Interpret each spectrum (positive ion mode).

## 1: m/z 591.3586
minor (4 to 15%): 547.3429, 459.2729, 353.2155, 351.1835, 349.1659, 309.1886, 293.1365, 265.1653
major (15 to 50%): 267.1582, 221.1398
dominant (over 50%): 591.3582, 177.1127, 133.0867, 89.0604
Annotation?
Ion formula C26H55O14+; adduct and structure open. A better scan would help confirm this. RT 2.8 min.
Peak assignments: 591.3582: precursor; 353.2155: C16H33O8+; 293.1365: C16H21O5+; 267.1582: C15H23O4+; 265.1653: C12H25O6+; 177.1127: C8H17O4+; 89.0604: C4H9O2+

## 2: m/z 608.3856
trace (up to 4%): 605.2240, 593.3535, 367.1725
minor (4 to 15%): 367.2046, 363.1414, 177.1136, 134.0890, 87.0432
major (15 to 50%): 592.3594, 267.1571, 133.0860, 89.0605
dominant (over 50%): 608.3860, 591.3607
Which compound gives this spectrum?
Best ion formula, uncertain: C26H58NO14+. A better scan would help confirm this. RT 2.8 min.

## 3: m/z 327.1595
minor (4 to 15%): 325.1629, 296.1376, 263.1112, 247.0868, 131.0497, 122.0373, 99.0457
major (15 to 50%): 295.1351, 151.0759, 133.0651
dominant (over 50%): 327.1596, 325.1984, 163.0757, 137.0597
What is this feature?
Ion formula C20H23O4+; adduct and structure open. A better scan would help confirm this. RT 2.8 min.
Structure candidates for C20H26O6 [M+H-2H2O]+, most likely first: 23% Secoisolariciresinol, COc1cc(CC(CO)C(CO)Cc2ccc(O)c(OC)c2)ccc1O; 77% something else
Peak assignments: 327.1596: precursor; 163.0757: C10H11O2+; 151.0759: C9H11O2+; 137.0597: C8H9O2+; 133.0651: C9H9O+; 131.0497: C9H7O+

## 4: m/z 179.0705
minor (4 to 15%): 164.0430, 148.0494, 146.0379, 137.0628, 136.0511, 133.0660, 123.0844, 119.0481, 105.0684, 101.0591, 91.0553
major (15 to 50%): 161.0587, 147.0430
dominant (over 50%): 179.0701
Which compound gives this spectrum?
Likely Coniferyl aldehyde, COc1cc(C=CC=O)ccc1O or a close isomer (C10H10O3, [M+H]+). RT 2.8 min.
Structure candidates for C10H10O3 [M+H]+, most likely first: 35% Coniferyl aldehyde, COc1cc(C=CC=O)ccc1O; 8% 3-(3-hydroxy-4-methoxyphenyl)prop-2-enal, COc1ccc(C=CC=O)cc1O; 4% 3-(2-hydroxy-3-methoxyphenyl)prop-2-enal, COc1cccc(C=CC=O)c1O; 53% something else
Peak assignments: 179.0701: precursor; 161.0587: C10H9O2+ (loss of H2O); 147.0430: C9H7O2+ (loss of CH4O); 136.0511: C8H8O2+•; 119.0481: C8H7O+ (loss of C2H4O2)

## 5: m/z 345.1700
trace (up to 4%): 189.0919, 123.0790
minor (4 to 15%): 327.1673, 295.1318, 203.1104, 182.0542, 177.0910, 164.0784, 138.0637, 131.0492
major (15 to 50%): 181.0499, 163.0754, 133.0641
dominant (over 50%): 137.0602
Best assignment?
Tentatively Secoisolariciresinol, COc1cc(CC(CO)C(CO)Cc2ccc(O)c(OC)c2)ccc1O (C20H26O6, [M+H-H2O]+). Class: Dibenzylbutane lignans. RT 2.8 min.
Structure candidates, most likely first: 57% Secoisolariciresinol, COc1cc(CC(CO)C(CO)Cc2ccc(O)c(OC)c2)ccc1O as [M+H-H2O]+; 20% 3,4-Divanillyltetrahydrofuran, COc1cc(CC2COCC2Cc2ccc(O)c(OC)c2)ccc1O as [M+H]+; 23% something else
Peak assignments: 295.1318: C19H19O3+ (loss of CH6O2); 181.0499: C9H9O4+; 177.0910: C11H13O2+; 163.0754: C10H11O2+; 137.0602: C8H9O2+; 133.0641: C9H9O+; 131.0492: C9H7O+

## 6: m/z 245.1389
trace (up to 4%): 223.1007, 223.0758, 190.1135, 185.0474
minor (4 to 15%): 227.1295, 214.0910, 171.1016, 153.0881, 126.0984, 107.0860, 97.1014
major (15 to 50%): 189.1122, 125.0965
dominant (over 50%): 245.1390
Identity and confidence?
Ion formula C12H21O5+; adduct and structure open. A better scan would help confirm this. RT 2.8 min.
Peak assignments: 245.1390: precursor; 189.1122: C9H17O4+ (loss of C3H4O); 171.1016: C9H15O3+ (loss of C3H6O2); 125.0965: C8H13O+; 107.0860: C8H11+; 97.1014: C7H13+

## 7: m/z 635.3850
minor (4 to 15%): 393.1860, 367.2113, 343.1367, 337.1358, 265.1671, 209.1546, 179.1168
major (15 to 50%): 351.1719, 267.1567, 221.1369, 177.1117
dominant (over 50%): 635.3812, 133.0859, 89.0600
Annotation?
Tentatively HO-PEG14-OH, OCCOCCOCCOCCOCCOCCOCCOCCOCCOCCOCCOCCOCCOCCO (C28H58O15, [M+H]+). Class: Organooxygen compounds. A better scan would help confirm this. RT 2.8 min.
Structure candidates for C28H58O15 [M+H]+, most likely first: 63% HO-PEG14-OH, OCCOCCOCCOCCOCCOCCOCCOCCOCCOCCOCCOCCOCCOCCO; 37% something else
Peak assignments: 635.3812: precursor; 343.1367: C16H23O8+; 221.1369: C10H21O5+; 177.1117: C8H17O4+; 133.0859: C6H13O3+; 89.0600: C4H9O2+

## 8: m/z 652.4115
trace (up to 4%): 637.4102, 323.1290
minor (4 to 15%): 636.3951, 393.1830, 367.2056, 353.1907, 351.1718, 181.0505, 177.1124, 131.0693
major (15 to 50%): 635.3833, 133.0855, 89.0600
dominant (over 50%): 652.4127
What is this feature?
Likely HO-PEG14-OH, OCCOCCOCCOCCOCCOCCOCCOCCOCCOCCOCCOCCOCCOCCO (C28H58O15, [M+NH4]+). RT 2.8 min.
Structure candidates for C28H58O15 [M+NH4]+, most likely first: 72% HO-PEG14-OH, OCCOCCOCCOCCOCCOCCOCCOCCOCCOCCOCCOCCOCCOCCO; 28% something else
Peak assignments: 652.4127: precursor; 635.3833: C28H59O15+ (loss of NH3); 353.1907: C26H25O+; 177.1124: C8H17O4+ (piece *CCOCCOCCOCCO); 133.0855: C6H13O3+ (piece *CCOCCOCCO); 131.0693: C6H11O3+; 89.0600: C4H9O2+ (piece *CCOCCO)

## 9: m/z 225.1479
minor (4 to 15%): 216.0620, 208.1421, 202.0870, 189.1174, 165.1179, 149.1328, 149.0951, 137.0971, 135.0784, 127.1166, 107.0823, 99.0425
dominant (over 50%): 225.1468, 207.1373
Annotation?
Best ion formula, uncertain: C13H21O3+. RT 2.9 min.
Peak assignments: 225.1468: precursor; 207.1373: C13H19O2+ (loss of H2O); 149.1328: C11H17+ (loss of C2H4O3); 149.0951: C10H13O+ (loss of C3H8O2)

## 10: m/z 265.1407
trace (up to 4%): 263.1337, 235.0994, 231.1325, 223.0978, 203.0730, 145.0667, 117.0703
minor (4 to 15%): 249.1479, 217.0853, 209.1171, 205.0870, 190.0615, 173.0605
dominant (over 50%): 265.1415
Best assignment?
Best ion formula, uncertain: C13H22NaO4+. A better scan would help confirm this. RT 2.9 min.

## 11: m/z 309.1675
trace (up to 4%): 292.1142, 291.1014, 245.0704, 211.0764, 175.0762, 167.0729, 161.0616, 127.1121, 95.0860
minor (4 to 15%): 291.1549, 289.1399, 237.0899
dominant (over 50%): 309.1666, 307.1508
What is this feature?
Best ion formula, uncertain: C15H26NaO5+. RT 2.9 min.

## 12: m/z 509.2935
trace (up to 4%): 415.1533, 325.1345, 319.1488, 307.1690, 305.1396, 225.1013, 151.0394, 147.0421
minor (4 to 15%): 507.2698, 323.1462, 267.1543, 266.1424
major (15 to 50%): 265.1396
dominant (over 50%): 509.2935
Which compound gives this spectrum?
Ion formula C22H46NaO11+; adduct and structure open. This ion alone may not settle the call. RT 2.9 min.

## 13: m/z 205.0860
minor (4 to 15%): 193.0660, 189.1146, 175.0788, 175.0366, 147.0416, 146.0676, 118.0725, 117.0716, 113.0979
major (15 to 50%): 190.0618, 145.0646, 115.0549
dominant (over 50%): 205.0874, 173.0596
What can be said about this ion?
Losses from the precursor: CH4O to 173.0596, C2H4O2 to 145.0646. Formula candidates: C12H13O3+ (33% of fragment height). If C12H13O3+: fragment formulas: 173.0596 C11H9O2+, 145.0646 C10H9O+, 115.0549 C9H7+. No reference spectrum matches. RT 2.9 min.

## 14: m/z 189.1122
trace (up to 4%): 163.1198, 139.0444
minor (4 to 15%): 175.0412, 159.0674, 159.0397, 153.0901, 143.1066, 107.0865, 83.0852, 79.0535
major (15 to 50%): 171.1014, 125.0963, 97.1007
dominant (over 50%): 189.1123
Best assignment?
Tentatively Azelaic acid, O=C(O)CCCCCCCC(=O)O (C9H16O4, [M+H]+). RT 2.9 min.
Structure candidates for C9H16O4 [M+H]+, most likely first: 68% Azelaic acid, O=C(O)CCCCCCCC(=O)O; 32% something else
Peak assignments: 189.1123: precursor; 171.1014: C9H15O3+ (loss of H2O); 153.0901: C9H13O2+ (loss of 2 H2O); 143.1066: C8H15O2+ (loss of CH2O2); 125.0963: C8H13O+ (loss of CH2O2 + H2O); 97.1007: C7H13+ (loss of C2H4O4); 83.0852: C6H11+; 79.0535: C6H7+

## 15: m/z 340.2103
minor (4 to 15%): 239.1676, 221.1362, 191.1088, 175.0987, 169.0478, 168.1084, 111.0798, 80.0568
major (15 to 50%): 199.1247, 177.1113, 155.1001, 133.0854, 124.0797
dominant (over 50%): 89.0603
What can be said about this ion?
Formula: undetermined. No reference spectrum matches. RT 2.9 min.

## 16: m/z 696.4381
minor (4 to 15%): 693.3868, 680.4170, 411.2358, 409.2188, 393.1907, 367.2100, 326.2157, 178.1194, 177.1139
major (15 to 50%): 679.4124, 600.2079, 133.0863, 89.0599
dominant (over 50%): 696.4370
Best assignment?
Best ion formula, uncertain: C30H66NO16+. RT 2.9 min.

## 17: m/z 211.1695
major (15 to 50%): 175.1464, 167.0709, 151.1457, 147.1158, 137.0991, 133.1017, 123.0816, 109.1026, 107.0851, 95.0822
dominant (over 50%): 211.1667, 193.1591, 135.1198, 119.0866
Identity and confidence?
Ion formula C13H23O2+; adduct and structure open. Possibly formed in the source. RT 2.9 min.

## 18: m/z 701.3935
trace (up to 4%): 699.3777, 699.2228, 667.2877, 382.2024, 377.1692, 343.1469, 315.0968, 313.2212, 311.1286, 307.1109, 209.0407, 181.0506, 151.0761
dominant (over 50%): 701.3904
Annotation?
Best ion formula, uncertain: C30H62NaO16+. This ion alone may not settle the call. RT 2.9 min.

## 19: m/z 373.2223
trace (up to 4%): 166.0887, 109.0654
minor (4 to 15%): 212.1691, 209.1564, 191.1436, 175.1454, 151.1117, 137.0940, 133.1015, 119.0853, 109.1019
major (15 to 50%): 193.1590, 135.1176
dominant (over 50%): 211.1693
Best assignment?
Tentatively CC1=C(CCC(C)OC2OC(CO)C(O)C(O)C2O)C(C)(C)CC(=O)C1 or a related isomer (C19H32O7, [M+H]+). RT 2.9 min.
Structure candidates for C19H32O7 [M+H]+, most likely first: 54% CC1=C(CCC(C)OC2OC(CO)C(O)C(O)C2O)C(C)(C)CC(=O)C1; 46% something else
Peak assignments: 211.1693: C13H23O2+; 193.1590: C13H21O+; 191.1436: C13H19O+; 151.1117: C10H15O+; 133.1015: C10H13+; 119.0853: C9H11+; 109.1019: C8H13+

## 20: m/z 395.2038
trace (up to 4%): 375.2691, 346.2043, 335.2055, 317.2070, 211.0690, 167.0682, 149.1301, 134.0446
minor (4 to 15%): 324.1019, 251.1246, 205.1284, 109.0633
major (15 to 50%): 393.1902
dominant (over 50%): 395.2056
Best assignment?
Ion formula C19H32NaO7+; adduct and structure open. This ion alone may not settle the call. RT 2.9 min.

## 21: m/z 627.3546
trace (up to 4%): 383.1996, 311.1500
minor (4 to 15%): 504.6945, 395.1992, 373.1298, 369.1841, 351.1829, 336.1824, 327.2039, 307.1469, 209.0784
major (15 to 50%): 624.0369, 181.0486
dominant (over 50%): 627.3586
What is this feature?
Best ion formula, uncertain: C27H56NaO14+. This ion alone may not settle the call. RT 3.0 min.

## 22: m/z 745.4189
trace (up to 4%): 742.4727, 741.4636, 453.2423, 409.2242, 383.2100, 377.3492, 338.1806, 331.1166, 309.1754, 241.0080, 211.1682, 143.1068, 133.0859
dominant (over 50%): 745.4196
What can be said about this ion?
Best ion formula, uncertain: C32H66NaO17+. A better scan would help confirm this. RT 3.0 min.

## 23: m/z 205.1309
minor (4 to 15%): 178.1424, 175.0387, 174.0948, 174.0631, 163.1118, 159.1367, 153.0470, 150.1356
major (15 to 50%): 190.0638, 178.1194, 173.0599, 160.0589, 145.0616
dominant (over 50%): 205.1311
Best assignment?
Ion formula C10H18N2NaO+; adduct and structure open. A better scan would help confirm this. RT 3.0 min.

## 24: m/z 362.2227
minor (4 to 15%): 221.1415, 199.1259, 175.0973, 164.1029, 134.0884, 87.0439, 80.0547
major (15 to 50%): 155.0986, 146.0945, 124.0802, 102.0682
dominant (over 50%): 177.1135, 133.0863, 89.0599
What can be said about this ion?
Low-mass fragments fit 133.0863 C6H13O3+, 89.0599 C4H9O2+, 87.0439 C4H7O2+. Formula: undetermined. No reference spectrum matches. RT 3.0 min.

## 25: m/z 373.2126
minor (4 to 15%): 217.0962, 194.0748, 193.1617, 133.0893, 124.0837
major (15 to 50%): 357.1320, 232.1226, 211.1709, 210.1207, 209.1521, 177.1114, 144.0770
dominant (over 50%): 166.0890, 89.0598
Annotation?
Best ion formula, uncertain: C21H29N2O4+. RT 3.0 min.

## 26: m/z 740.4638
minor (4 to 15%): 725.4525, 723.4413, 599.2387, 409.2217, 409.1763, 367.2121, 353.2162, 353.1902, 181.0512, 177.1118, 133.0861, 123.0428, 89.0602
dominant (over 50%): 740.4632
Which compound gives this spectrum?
Best ion formula, uncertain: C32H70NO17+. A better scan would help confirm this. RT 3.0 min.

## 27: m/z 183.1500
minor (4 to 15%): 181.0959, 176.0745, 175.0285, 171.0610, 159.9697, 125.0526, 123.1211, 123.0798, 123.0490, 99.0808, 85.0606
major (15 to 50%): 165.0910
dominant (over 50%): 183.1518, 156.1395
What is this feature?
Losses from the precursor: HCN to 156.1395. Low-mass fragments fit 99.0808 C6H11O+. Formula: undetermined. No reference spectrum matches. RT 3.0 min.

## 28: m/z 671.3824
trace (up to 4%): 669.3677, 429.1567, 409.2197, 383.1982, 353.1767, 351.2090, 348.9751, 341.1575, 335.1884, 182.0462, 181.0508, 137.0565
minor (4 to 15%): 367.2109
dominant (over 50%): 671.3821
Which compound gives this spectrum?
Best ion formula, uncertain: C29H60NaO15+. This ion alone may not settle the call. RT 3.0 min.

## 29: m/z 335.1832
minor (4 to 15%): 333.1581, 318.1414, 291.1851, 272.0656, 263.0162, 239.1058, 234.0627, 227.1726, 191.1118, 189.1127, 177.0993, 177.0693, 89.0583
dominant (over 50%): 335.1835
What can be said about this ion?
Best ion formula, uncertain: C17H28NaO5+. A better scan would help confirm this. RT 3.0 min.
